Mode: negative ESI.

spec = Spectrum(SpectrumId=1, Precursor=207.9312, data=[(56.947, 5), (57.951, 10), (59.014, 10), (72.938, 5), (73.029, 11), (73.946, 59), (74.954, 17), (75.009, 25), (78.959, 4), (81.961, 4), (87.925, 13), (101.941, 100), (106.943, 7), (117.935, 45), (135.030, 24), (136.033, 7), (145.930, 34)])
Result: Likely inorganic or metal-containing ion. (p = 0.80). RT 184 s. CE 35.

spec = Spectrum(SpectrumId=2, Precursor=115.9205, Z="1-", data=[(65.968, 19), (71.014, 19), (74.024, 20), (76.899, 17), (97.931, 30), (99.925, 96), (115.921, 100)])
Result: Likely inorganic or metal-containing ion. (p = 0.80). RT 185 s. CE 35.

spec = Spectrum(SpectrumId=3, Precursor=302.0519, Z="1-", data=[(99.945, 16), (101.941, 16), (110.024, 100, "C5H4NO2-"), (118.994, 11), (128.035, 31, "C5H6NO3-")])
Result: Best ion formula, uncertain: C11H12NO9-. This scan alone may not settle the call. (p = 0.87). RT 185 s. CE 35.

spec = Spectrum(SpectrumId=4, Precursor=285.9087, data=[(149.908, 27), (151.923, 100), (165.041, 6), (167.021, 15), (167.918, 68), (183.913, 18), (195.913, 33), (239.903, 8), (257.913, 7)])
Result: Likely inorganic or metal-containing ion. (p = 0.80). RT 185 s. CE 35.

spec = Spectrum(SpectrumId=5, Precursor=89.0242, data=[(52.004, 1), (60.993, 1, "CHO3-"), (71.014, 4, "C3H3O2-"), (87.008, 2), (89.024, 100, "precursor")])
Result: Likely Lactic acid, CC(O)C(=O)O (C3H6O3, [M-H]-). (p = 0.87). RT 186 s. CE 35.
Candidates for C3H6O3 [M-H]-, with the chance of each: 0.87 Lactic acid, CC(O)C(=O)O; 0.06 Dihydroxyacetone, O=C(CO)CO; 0.07 other

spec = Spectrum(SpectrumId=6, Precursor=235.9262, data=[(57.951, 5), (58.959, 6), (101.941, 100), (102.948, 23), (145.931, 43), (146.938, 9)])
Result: Likely inorganic or metal-containing ion. (p = 0.80). RT 186 s. CE 35.

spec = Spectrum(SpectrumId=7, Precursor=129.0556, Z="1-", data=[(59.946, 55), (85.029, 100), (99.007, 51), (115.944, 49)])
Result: Best ion formula, uncertain: C6H9O3-. Some main peaks are unassigned, so the spectrum may be mixed. RT 186 s. CE 35.

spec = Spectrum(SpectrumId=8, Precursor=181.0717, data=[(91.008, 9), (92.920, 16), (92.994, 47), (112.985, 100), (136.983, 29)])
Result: Best ion formula, uncertain: C6H13O6-. Some main peaks are unassigned, so the spectrum may be mixed. RT 187 s. CE 35.

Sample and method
Source: Homo sapiens
Acquired on: Thermo Fusion Tribrid Orbitrap
Preparation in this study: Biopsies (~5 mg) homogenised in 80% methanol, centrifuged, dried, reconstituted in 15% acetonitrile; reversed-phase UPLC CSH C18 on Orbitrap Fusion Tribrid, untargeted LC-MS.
Treatment: before FMT-AID
Clinical group: ulcerative colitis
Material: colon biopsy
Sample: factor: Pre-FMT; sample source: Biopsy
Study: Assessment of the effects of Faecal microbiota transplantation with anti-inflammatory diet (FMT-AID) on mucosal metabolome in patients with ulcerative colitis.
